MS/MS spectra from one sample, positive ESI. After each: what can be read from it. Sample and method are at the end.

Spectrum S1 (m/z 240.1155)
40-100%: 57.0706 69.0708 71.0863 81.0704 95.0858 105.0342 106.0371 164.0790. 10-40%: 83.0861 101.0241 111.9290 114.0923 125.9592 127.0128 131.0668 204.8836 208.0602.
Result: C13H19ClNO+; most likely C13H18ClNO as [M+H]+. No structure assigned. RT = 520 s.
Ranked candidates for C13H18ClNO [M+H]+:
N-(6-chlorohexyl)benzamide, O=C(NCCCCCCCl)c1ccccc1, p=0.10
none of these, p=0.90
Annotated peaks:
m/z 57.0706 C4H9+ (C9H10ClNO lost)
m/z 69.0708 C5H9+ (C8H10ClNO lost)
m/z 71.0863 C5H11+ (C8H8ClNO lost)
m/z 81.0704 C6H9+ (C7H10ClNO lost)
m/z 83.0861 C6H11+ (C7H8ClNO lost)
m/z 95.0858 C7H11+ (C6H8ClNO lost)
m/z 105.0342 C7H5O+ (C6H14ClN lost)
m/z 114.0923 C6H12NO+ (C7H7Cl lost)

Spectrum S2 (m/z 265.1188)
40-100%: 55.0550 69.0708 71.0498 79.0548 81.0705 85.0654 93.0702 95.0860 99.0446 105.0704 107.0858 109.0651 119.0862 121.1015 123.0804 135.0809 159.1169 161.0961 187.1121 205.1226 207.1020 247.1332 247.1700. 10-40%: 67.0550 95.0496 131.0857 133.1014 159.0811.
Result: [M+H]+ of C13H16N2O4, probably Phenylacetylglutamine, NC(=O)CCC(NC(=O)Cc1ccccc1)C(=O)O. Class: Carboxylic acids and derivatives. This scan alone may not settle the call. RT = 520 s.
Ranked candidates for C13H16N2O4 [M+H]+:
Phenylacetylglutamine, NC(=O)CCC(NC(=O)Cc1ccccc1)C(=O)O, p=0.74
2-amino-5-oxo-5-[(2-phenylacetyl)amino]pentanoic acid, NC(CCC(=O)NC(=O)Cc1ccccc1)C(=O)O, p=0.03
none of these, p=0.23
Annotated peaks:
m/z 55.0550 C4H7+
m/z 67.0550 C5H7+ (C8H10N2O4 lost)
m/z 69.0708 C5H9+ (C8H8N2O4 lost)
m/z 71.0498 C4H7O+ (C9H10N2O3 lost)
m/z 79.0548 C6H7+ (piece *c1ccccc1)
m/z 81.0705 C6H9+ (C7H8N2O4 lost)
m/z 85.0654 C5H9O+ (C8H8N2O3 lost)
m/z 93.0702 C7H9+ (piece *Cc1ccccc1)
m/z 95.0496 C6H7O+ (C7H10N2O3 lost)
m/z 95.0860 C7H11+ (C6H6N2O4 lost)
m/z 99.0446 C5H7O2+ (C8H10N2O2 lost)
m/z 105.0704 C8H9+ (C5H8N2O4 lost)
m/z 107.0858 C8H11+ (C5H6N2O4 lost)
m/z 109.0651 C7H9O+ (C6H8N2O3 lost)
m/z 119.0862 C9H11+ (C4H6N2O4 lost)
m/z 121.1015 C9H13+ (C4H4N2O4 lost)
m/z 123.0804 C8H11O+ (C5H6N2O3 lost)
m/z 131.0857 C10H11+ (C3H6N2O4 lost)
m/z 133.1014 C10H13+ (C3H4N2O4 lost)
m/z 159.0811 C11H11O+ (C2H6N2O3 lost)
m/z 159.1169 C12H15+ (CH2N2O4 lost)
m/z 161.0961 C11H13O+ (C2H4N2O3 lost)
m/z 207.1020 C12H15O3+ (CH2N2O lost)

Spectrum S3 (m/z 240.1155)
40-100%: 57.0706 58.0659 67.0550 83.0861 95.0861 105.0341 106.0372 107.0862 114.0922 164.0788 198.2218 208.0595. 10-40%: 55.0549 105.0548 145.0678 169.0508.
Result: Best ion formula, uncertain: C13H19ClNO+. This scan alone may not settle the call. RT = 522 s.
Annotated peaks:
m/z 55.0549 C4H7+ (C9H12ClNO lost)
m/z 57.0706 C4H9+ (C9H10ClNO lost)
m/z 58.0659 C3H8N+ (C10H11ClO lost)
m/z 67.0550 C5H7+ (C8H12ClNO lost)
m/z 83.0861 C6H11+ (C7H8ClNO lost)
m/z 95.0861 C7H11+ (C6H8ClNO lost)
m/z 105.0341 C7H5O+ (C6H14ClN lost)
m/z 107.0862 C8H11+ (C5H8ClNO lost)
m/z 114.0922 C6H12NO+ (C7H7Cl lost)

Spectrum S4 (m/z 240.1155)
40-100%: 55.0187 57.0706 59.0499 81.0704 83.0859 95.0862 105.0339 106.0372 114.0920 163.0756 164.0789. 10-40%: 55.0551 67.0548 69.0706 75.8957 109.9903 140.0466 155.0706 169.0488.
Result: Best ion formula, uncertain: C13H19ClNO+. This scan alone may not settle the call. RT = 525 s.
Annotated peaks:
m/z 55.0187 C3H3O+ (C10H16ClN lost)
m/z 55.0551 C4H7+ (C9H12ClNO lost)
m/z 57.0706 C4H9+ (C9H10ClNO lost)
m/z 59.0499 C3H7O+ (C10H12ClN lost)
m/z 67.0548 C5H7+ (C8H12ClNO lost)
m/z 69.0706 C5H9+ (C8H10ClNO lost)
m/z 81.0704 C6H9+ (C7H10ClNO lost)
m/z 83.0859 C6H11+ (C7H8ClNO lost)
m/z 95.0862 C7H11+ (C6H8ClNO lost)
m/z 105.0339 C7H5O+ (C6H14ClN lost)
m/z 114.0920 C6H12NO+ (C7H7Cl lost)

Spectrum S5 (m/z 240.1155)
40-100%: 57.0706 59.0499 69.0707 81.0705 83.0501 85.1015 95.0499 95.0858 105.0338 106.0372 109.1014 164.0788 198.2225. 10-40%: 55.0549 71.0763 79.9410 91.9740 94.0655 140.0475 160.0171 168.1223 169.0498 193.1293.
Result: Best ion formula, uncertain: C13H19ClNO+. This scan alone may not settle the call. RT = 527 s.
Annotated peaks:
m/z 55.0549 C4H7+ (C9H12ClNO lost)
m/z 57.0706 C4H9+ (C9H10ClNO lost)
m/z 59.0499 C3H7O+ (C10H12ClN lost)
m/z 69.0707 C5H9+ (C8H10ClNO lost)
m/z 81.0705 C6H9+ (C7H10ClNO lost)
m/z 83.0501 C5H7O+ (C8H12ClN lost)
m/z 85.1015 C6H13+ (C7H6ClNO lost)
m/z 94.0655 C6H8N+ (C7H11ClO lost)
m/z 95.0499 C6H7O+ (C7H12ClN lost)
m/z 95.0858 C7H11+ (C6H8ClNO lost)
m/z 105.0338 C7H5O+ (C6H14ClN lost)
m/z 109.1014 C8H13+ (C5H6ClNO lost)

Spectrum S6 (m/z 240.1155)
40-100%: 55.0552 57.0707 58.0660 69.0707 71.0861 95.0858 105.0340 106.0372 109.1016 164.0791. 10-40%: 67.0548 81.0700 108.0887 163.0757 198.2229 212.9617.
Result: Best ion formula, uncertain: C13H19ClNO+. RT = 527 s.
Annotated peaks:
m/z 55.0552 C4H7+ (C9H12ClNO lost)
m/z 57.0707 C4H9+ (C9H10ClNO lost)
m/z 58.0660 C3H8N+ (C10H11ClO lost)
m/z 67.0548 C5H7+ (C8H12ClNO lost)
m/z 69.0707 C5H9+ (C8H10ClNO lost)
m/z 71.0861 C5H11+ (C8H8ClNO lost)
m/z 81.0700 C6H9+ (C7H10ClNO lost)
m/z 95.0858 C7H11+ (C6H8ClNO lost)
m/z 105.0340 C7H5O+ (C6H14ClN lost)
m/z 109.1016 C8H13+ (C5H6ClNO lost)

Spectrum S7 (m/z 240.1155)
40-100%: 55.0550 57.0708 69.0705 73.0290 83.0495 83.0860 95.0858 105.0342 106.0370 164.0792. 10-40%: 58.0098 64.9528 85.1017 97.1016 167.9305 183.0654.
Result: Best ion formula, uncertain: C13H19ClNO+. This scan alone may not settle the call. RT = 528 s.
Annotated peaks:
m/z 55.0550 C4H7+ (C9H12ClNO lost)
m/z 57.0708 C4H9+ (C9H10ClNO lost)
m/z 69.0705 C5H9+ (C8H10ClNO lost)
m/z 83.0495 C5H7O+ (C8H12ClN lost)
m/z 83.0860 C6H11+ (C7H8ClNO lost)
m/z 85.1017 C6H13+ (C7H6ClNO lost)
m/z 95.0858 C7H11+ (C6H8ClNO lost)
m/z 97.1016 C7H13+ (C6H6ClNO lost)
m/z 105.0342 C7H5O+ (C6H14ClN lost)

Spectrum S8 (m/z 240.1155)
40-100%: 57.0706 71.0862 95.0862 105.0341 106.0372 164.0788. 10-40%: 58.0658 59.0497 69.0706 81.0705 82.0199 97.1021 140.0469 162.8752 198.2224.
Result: Best ion formula, uncertain: C13H19ClNO+. This scan alone may not settle the call. RT = 529 s.
Annotated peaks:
m/z 57.0706 C4H9+ (C9H10ClNO lost)
m/z 58.0658 C3H8N+ (C10H11ClO lost)
m/z 59.0497 C3H7O+ (C10H12ClN lost)
m/z 69.0706 C5H9+ (C8H10ClNO lost)
m/z 71.0862 C5H11+ (C8H8ClNO lost)
m/z 81.0705 C6H9+ (C7H10ClNO lost)
m/z 95.0862 C7H11+ (C6H8ClNO lost)
m/z 97.1021 C7H13+ (C6H6ClNO lost)
m/z 105.0341 C7H5O+ (C6H14ClN lost)

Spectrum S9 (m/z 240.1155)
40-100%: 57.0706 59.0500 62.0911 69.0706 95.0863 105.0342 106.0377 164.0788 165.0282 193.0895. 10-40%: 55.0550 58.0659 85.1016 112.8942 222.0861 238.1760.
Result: Best ion formula, uncertain: C13H19ClNO+. This scan alone may not settle the call. RT = 532 s.
Annotated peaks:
m/z 55.0550 C4H7+ (C9H12ClNO lost)
m/z 57.0706 C4H9+ (C9H10ClNO lost)
m/z 58.0659 C3H8N+ (C10H11ClO lost)
m/z 59.0500 C3H7O+ (C10H12ClN lost)
m/z 69.0706 C5H9+ (C8H10ClNO lost)
m/z 85.1016 C6H13+ (C7H6ClNO lost)
m/z 95.0863 C7H11+ (C6H8ClNO lost)
m/z 105.0342 C7H5O+ (C6H14ClN lost)

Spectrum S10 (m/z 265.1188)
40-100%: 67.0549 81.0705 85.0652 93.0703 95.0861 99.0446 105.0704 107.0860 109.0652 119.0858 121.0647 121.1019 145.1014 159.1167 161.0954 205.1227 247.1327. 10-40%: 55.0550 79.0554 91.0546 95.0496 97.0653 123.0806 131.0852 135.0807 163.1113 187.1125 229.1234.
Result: Best ion formula, uncertain: C13H17N2O4+. This spectrum alone may not be enough to confirm it. RT = 534 s.
Annotated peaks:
m/z 55.0550 C4H7+
m/z 67.0549 C5H7+ (C8H10N2O4 lost)
m/z 79.0554 C6H7+ (C7H10N2O4 lost)
m/z 81.0705 C6H9+ (C7H8N2O4 lost)
m/z 85.0652 C5H9O+ (C8H8N2O3 lost)
m/z 91.0546 C7H7+ (C6H10N2O4 lost)
m/z 93.0703 C7H9+ (C6H8N2O4 lost)
m/z 95.0496 C6H7O+ (C7H10N2O3 lost)
m/z 95.0861 C7H11+ (C6H6N2O4 lost)
m/z 97.0653 C6H9O+ (C7H8N2O3 lost)
m/z 99.0446 C5H7O2+ (C8H10N2O2 lost)
m/z 105.0704 C8H9+ (C5H8N2O4 lost)
m/z 107.0860 C8H11+ (C5H6N2O4 lost)
m/z 109.0652 C7H9O+ (C6H8N2O3 lost)
m/z 119.0858 C9H11+ (C4H6N2O4 lost)
m/z 121.0647 C8H9O+ (C5H8N2O3 lost)
m/z 121.1019 C9H13+ (C4H4N2O4 lost)
m/z 123.0806 C8H11O+ (C5H6N2O3 lost)
m/z 131.0852 C10H11+ (C3H6N2O4 lost)
m/z 145.1014 C11H13+ (C2H4N2O4 lost)
m/z 159.1167 C12H15+ (CH2N2O4 lost)
m/z 161.0954 C11H13O+ (C2H4N2O3 lost)
m/z 163.1113 C11H15O+ (C2H2N2O3 lost)

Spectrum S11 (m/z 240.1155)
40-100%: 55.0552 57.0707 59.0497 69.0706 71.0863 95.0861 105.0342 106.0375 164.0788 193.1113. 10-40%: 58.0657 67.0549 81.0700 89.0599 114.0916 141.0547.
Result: Best ion formula, uncertain: C13H19ClNO+. RT = 536 s.
Annotated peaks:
m/z 55.0552 C4H7+ (C9H12ClNO lost)
m/z 57.0707 C4H9+ (C9H10ClNO lost)
m/z 58.0657 C3H8N+ (C10H11ClO lost)
m/z 59.0497 C3H7O+ (C10H12ClN lost)
m/z 67.0549 C5H7+ (C8H12ClNO lost)
m/z 69.0706 C5H9+ (C8H10ClNO lost)
m/z 71.0863 C5H11+ (C8H8ClNO lost)
m/z 81.0700 C6H9+ (C7H10ClNO lost)
m/z 95.0861 C7H11+ (C6H8ClNO lost)
m/z 105.0342 C7H5O+ (C6H14ClN lost)
m/z 114.0916 C6H12NO+ (C7H7Cl lost)

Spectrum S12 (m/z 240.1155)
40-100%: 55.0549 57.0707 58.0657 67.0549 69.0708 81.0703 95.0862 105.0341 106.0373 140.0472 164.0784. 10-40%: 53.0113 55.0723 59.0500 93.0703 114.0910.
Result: Best ion formula, uncertain: C13H19ClNO+. This scan alone may not settle the call. RT = 537 s.
Annotated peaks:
m/z 55.0549 C4H7+ (C9H12ClNO lost)
m/z 57.0707 C4H9+ (C9H10ClNO lost)
m/z 58.0657 C3H8N+ (C10H11ClO lost)
m/z 59.0500 C3H7O+ (C10H12ClN lost)
m/z 67.0549 C5H7+ (C8H12ClNO lost)
m/z 69.0708 C5H9+ (C8H10ClNO lost)
m/z 81.0703 C6H9+ (C7H10ClNO lost)
m/z 93.0703 C7H9+ (C6H10ClNO lost)
m/z 95.0862 C7H11+ (C6H8ClNO lost)
m/z 105.0341 C7H5O+ (C6H14ClN lost)
m/z 114.0910 C6H12NO+ (C7H7Cl lost)

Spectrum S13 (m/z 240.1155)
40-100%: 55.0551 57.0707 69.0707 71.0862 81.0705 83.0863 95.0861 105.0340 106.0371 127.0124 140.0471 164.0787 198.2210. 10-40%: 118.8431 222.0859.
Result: Best ion formula, uncertain: C13H19ClNO+. RT = 539 s.
Annotated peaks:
m/z 55.0551 C4H7+ (C9H12ClNO lost)
m/z 57.0707 C4H9+ (C9H10ClNO lost)
m/z 69.0707 C5H9+ (C8H10ClNO lost)
m/z 71.0862 C5H11+ (C8H8ClNO lost)
m/z 81.0705 C6H9+ (C7H10ClNO lost)
m/z 83.0863 C6H11+ (C7H8ClNO lost)
m/z 95.0861 C7H11+ (C6H8ClNO lost)
m/z 105.0340 C7H5O+ (C6H14ClN lost)

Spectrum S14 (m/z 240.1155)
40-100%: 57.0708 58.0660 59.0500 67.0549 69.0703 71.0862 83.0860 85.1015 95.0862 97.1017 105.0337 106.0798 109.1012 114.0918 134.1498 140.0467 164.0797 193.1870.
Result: Best ion formula, uncertain: C13H19ClNO+. This scan alone may not settle the call. RT = 540 s.
Annotated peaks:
m/z 57.0708 C4H9+ (C9H10ClNO lost)
m/z 58.0660 C3H8N+ (C10H11ClO lost)
m/z 59.0500 C3H7O+ (C10H12ClN lost)
m/z 67.0549 C5H7+ (C8H12ClNO lost)
m/z 69.0703 C5H9+ (C8H10ClNO lost)
m/z 71.0862 C5H11+ (C8H8ClNO lost)
m/z 83.0860 C6H11+ (C7H8ClNO lost)
m/z 85.1015 C6H13+ (C7H6ClNO lost)
m/z 95.0862 C7H11+ (C6H8ClNO lost)
m/z 97.1017 C7H13+ (C6H6ClNO lost)
m/z 105.0337 C7H5O+ (C6H14ClN lost)
m/z 109.1012 C8H13+ (C5H6ClNO lost)
m/z 114.0918 C6H12NO+ (C7H7Cl lost)

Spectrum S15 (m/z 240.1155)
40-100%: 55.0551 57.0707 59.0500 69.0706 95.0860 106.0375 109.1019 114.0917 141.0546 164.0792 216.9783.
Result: Best ion formula, uncertain: C13H19ClNO+. This scan alone may not settle the call. RT = 541 s.
Annotated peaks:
m/z 55.0551 C4H7+ (C9H12ClNO lost)
m/z 57.0707 C4H9+ (C9H10ClNO lost)
m/z 59.0500 C3H7O+ (C10H12ClN lost)
m/z 69.0706 C5H9+ (C8H10ClNO lost)
m/z 95.0860 C7H11+ (C6H8ClNO lost)
m/z 109.1019 C8H13+ (C5H6ClNO lost)
m/z 114.0917 C6H12NO+ (C7H7Cl lost)

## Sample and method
Source given for the study: chemicals
Instrument: Q Exactive Plus
Preparation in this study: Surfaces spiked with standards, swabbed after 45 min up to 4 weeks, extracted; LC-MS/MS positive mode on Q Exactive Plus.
Sample: dose: 0.005 uM; time: 45 min; setting: Metal surface; material: cyclobenzaprine
Project: Swabbing Project Massive Documents data
